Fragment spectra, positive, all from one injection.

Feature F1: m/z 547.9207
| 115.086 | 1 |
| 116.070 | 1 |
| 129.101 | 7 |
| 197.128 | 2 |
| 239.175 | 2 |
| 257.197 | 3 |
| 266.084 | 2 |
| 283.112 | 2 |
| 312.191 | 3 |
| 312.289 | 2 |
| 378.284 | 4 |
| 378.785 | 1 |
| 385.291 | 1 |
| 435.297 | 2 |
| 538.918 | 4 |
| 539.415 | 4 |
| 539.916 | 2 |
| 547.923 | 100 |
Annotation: Low-mass fragments fit 116.070 C5H10NO2+, 115.086 C5H11N2O+. No formula scored well. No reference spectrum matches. tR 357 s.

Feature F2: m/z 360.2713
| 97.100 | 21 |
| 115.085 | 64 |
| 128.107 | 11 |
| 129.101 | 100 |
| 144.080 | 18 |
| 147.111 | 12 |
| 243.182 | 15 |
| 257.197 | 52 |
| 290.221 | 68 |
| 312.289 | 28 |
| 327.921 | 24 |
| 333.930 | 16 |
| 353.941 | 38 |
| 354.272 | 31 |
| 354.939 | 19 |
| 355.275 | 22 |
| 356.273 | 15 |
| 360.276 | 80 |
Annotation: Low-mass fragments fit 115.085 C5H11N2O+, 97.100 C7H13+. No formula scored well. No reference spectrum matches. tR 361 s.

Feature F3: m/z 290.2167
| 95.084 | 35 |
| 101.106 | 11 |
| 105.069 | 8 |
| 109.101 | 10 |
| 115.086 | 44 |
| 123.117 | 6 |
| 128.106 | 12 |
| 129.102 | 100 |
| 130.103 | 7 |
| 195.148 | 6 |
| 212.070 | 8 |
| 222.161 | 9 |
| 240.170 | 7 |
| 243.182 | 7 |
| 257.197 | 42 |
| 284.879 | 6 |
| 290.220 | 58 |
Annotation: Low-mass fragments fit 115.086 C5H11N2O+, 101.106 C5H13N2+. No formula scored well. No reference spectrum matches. tR 361 s.

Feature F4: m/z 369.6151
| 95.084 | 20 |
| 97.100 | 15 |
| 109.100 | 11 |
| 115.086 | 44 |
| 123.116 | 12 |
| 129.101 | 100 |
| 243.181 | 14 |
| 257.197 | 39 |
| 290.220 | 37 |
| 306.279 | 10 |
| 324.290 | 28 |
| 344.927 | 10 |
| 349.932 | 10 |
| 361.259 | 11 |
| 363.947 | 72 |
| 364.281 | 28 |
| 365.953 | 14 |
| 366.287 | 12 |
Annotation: Low-mass fragments fit 115.086 C5H11N2O+, 97.100 C7H13+. No formula scored well. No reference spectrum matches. tR 364 s.

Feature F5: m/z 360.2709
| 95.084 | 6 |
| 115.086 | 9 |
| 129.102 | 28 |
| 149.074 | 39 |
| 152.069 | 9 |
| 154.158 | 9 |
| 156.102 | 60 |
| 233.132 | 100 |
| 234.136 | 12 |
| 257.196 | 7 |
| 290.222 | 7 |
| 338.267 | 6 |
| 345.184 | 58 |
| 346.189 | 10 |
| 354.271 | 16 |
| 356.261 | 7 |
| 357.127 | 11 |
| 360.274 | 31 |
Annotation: Low-mass fragments fit 154.158 C10H20N+, 115.086 C5H11N2O+. No formula scored well. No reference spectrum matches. tR 378 s.

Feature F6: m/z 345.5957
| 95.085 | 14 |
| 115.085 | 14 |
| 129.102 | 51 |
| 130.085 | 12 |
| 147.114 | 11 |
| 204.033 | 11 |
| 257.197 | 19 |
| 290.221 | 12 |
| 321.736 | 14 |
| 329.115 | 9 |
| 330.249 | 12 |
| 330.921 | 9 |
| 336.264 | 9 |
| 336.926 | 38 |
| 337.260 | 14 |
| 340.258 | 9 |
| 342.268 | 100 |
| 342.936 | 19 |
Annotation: Low-mass fragments fit 115.085 C5H11N2O+. No formula scored well. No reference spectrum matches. tR 378 s.

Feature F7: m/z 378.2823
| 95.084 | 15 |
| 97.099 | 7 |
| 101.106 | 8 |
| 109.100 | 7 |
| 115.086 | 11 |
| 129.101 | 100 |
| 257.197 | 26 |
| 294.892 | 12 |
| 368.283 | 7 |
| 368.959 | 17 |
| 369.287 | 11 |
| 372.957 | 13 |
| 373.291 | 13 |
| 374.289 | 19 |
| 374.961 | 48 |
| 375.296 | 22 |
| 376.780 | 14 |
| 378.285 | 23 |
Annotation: Low-mass fragments fit 115.086 C5H11N2O+, 101.106 C5H13N2+, 97.099 C7H13+. No formula scored well. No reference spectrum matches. tR 382 s.

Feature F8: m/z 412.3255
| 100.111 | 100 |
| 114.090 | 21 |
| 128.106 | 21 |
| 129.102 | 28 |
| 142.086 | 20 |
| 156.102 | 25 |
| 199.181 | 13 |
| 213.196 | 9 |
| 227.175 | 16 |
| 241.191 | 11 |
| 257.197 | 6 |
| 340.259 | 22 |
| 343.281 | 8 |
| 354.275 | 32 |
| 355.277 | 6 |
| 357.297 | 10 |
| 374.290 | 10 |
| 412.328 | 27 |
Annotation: Low-mass fragments fit 100.111 C6H14N+. No formula scored well. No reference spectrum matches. tR 385 s.

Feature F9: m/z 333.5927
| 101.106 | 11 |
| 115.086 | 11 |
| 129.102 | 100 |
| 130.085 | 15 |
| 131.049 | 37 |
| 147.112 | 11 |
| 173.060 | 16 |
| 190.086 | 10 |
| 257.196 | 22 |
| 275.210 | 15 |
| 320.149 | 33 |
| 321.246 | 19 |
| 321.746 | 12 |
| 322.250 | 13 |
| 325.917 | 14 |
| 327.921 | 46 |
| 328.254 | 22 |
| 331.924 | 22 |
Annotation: Low-mass fragments fit 115.086 C5H11N2O+, 101.106 C5H13N2+. No formula scored well. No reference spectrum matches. tR 387 s.

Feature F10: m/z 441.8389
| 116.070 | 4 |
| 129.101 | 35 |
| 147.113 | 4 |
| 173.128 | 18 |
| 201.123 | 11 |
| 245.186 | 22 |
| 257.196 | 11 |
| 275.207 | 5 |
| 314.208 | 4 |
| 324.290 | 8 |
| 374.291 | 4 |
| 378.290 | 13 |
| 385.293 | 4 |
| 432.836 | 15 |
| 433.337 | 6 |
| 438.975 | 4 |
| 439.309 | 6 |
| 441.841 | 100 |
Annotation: Low-mass fragments fit 116.070 C5H10NO2+. No formula scored well. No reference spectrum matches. tR 391 s.

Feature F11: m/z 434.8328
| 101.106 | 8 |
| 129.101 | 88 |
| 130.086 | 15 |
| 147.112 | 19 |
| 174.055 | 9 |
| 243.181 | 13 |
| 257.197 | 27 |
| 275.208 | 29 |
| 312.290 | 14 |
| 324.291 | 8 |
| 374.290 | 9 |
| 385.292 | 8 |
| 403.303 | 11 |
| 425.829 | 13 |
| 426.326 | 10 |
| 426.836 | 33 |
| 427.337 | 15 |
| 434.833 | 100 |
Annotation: Low-mass fragments fit 101.106 C5H13N2+. No formula scored well. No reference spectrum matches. tR 392 s.

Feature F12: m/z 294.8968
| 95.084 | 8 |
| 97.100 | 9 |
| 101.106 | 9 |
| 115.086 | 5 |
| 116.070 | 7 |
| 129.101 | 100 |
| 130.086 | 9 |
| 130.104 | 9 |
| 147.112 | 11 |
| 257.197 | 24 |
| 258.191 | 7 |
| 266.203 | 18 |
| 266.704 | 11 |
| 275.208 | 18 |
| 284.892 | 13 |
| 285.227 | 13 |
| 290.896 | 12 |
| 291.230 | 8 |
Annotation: No formula scored well. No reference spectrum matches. tR 393 s.

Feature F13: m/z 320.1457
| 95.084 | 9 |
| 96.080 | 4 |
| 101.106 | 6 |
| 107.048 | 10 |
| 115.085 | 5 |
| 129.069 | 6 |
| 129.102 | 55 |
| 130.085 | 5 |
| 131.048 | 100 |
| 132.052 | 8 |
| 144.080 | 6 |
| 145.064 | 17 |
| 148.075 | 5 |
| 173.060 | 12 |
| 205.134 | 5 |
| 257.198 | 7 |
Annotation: Low-mass fragments fit 115.085 C5H11N2O+, 101.106 C5H13N2+. No formula scored well. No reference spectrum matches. tR 397 s.

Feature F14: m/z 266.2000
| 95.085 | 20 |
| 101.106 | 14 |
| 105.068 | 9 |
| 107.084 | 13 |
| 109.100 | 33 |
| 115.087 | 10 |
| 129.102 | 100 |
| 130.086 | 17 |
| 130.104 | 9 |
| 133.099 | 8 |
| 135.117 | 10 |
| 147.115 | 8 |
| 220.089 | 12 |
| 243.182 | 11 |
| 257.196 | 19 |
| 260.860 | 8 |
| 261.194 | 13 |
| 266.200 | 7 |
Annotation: Low-mass fragments fit 115.087 C5H11N2O+, 101.106 C5H13N2+. No formula scored well. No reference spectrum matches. tR 400 s.

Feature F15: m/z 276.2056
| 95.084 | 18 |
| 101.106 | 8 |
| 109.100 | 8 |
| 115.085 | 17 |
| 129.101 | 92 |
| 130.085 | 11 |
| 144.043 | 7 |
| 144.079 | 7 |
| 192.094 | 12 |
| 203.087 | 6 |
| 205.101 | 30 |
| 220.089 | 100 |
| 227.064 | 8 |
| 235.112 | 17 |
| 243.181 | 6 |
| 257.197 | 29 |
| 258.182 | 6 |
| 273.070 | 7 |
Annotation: Low-mass fragments fit 115.085 C5H11N2O+, 101.106 C5H13N2+. No formula scored well. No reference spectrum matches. tR 403 s.

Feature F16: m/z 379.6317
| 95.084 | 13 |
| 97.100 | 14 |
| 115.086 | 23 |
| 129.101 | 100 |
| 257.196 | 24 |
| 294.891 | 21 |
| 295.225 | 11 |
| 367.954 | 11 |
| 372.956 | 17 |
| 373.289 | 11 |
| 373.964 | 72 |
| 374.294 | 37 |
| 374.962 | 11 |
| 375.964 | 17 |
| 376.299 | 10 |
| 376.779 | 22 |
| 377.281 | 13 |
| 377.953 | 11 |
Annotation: Low-mass fragments fit 115.086 C5H11N2O+, 97.100 C7H13+. No formula scored well. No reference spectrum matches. tR 407 s.

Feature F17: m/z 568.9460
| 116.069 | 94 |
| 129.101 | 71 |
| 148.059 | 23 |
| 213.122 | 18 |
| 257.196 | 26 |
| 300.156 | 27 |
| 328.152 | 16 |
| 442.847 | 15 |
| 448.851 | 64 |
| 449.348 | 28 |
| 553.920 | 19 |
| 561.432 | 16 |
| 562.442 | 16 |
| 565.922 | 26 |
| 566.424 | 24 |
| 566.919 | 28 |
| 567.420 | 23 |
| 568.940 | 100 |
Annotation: Low-mass fragments fit 116.069 C5H10NO2+. No formula scored well. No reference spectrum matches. tR 410 s.

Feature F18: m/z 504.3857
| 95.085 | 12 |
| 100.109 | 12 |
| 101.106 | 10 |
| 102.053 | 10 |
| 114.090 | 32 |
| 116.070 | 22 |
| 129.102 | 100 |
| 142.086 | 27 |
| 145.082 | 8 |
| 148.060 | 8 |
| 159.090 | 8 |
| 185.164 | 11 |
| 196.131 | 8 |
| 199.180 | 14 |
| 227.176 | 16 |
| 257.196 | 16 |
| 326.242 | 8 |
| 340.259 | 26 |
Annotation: Low-mass fragments fit 116.070 C5H10NO2+, 102.053 C4H8NO2+, 101.106 C5H13N2+. No formula scored well. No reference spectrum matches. tR 421 s.

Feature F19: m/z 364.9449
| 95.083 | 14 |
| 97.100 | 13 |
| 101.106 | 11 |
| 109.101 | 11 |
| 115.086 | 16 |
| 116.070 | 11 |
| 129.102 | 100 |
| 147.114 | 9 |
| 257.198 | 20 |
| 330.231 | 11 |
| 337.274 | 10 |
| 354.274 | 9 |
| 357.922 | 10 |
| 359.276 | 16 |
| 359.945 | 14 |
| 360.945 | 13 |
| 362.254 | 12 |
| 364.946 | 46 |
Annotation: Low-mass fragments fit 116.070 C5H10NO2+, 115.086 C5H11N2O+, 97.100 C7H13+. No formula scored well. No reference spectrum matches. tR 425 s.

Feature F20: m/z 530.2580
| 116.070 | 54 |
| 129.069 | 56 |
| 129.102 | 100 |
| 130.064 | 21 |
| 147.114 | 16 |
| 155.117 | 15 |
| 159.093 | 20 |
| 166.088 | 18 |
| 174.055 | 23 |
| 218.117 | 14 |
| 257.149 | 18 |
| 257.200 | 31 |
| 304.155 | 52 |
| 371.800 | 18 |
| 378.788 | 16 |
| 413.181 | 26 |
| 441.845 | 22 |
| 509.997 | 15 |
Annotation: Low-mass fragments fit 116.070 C5H10NO2+. No formula scored well. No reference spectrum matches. tR 430 s.

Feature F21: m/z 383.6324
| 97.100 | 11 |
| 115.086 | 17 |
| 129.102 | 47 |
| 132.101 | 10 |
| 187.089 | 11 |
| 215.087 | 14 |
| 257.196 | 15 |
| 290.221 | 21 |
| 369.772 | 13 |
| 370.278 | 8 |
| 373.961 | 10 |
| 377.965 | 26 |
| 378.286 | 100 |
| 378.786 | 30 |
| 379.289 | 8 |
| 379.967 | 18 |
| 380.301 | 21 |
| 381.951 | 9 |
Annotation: Low-mass fragments fit 115.086 C5H11N2O+, 97.100 C7H13+. No formula scored well. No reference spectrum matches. tR 431 s.

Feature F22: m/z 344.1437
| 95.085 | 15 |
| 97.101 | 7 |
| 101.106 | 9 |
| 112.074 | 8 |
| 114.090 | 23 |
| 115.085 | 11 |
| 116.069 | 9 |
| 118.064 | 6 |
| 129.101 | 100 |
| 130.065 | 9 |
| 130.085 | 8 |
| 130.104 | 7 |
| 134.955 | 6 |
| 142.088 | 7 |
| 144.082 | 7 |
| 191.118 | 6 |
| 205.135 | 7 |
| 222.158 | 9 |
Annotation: Low-mass fragments fit 116.069 C5H10NO2+, 115.085 C5H11N2O+, 101.106 C5H13N2+. Ranked ion formulas (unconfirmed): C14H22N3O7+ (score 0.16, explains 84%). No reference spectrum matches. tR 432 s.

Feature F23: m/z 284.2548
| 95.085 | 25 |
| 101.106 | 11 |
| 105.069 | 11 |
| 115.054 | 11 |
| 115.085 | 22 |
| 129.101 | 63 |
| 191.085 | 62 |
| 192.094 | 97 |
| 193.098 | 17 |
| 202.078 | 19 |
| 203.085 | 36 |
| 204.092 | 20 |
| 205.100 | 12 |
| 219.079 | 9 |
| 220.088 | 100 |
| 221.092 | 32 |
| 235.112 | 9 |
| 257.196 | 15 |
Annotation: No formula scored well. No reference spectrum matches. tR 439 s.

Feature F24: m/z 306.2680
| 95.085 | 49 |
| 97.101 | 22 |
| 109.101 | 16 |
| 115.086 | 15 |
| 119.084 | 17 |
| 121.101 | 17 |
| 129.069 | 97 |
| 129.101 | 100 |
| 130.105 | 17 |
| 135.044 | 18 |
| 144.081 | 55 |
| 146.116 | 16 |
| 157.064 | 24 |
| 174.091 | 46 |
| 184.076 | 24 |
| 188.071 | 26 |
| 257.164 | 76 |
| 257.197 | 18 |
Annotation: Low-mass fragments fit 97.101 C7H13+. No formula scored well. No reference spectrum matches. tR 439 s.

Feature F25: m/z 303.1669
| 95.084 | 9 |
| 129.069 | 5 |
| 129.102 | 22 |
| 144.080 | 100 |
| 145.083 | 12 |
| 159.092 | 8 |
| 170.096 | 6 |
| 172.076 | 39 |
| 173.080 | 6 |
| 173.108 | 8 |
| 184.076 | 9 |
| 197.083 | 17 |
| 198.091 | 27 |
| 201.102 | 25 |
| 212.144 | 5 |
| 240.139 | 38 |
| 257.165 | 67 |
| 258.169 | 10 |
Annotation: Assigned ions: 257.165 C16H21N2O+, 144.080 C10H10N+. Best ion formula, uncertain: C17H23N2O3+. (p = 0.77). tR 443 s.

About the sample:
Organism: Photorhabdus or Xenorhabdus
Acquired on: impact
Preparation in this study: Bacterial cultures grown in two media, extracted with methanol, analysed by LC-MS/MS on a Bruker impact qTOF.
Run details: extract: methanol; method: Bruker impact qTOF LC-MS/MS; material: bacterial culture extract
Project: PhotoXeno Thai screen
Tags: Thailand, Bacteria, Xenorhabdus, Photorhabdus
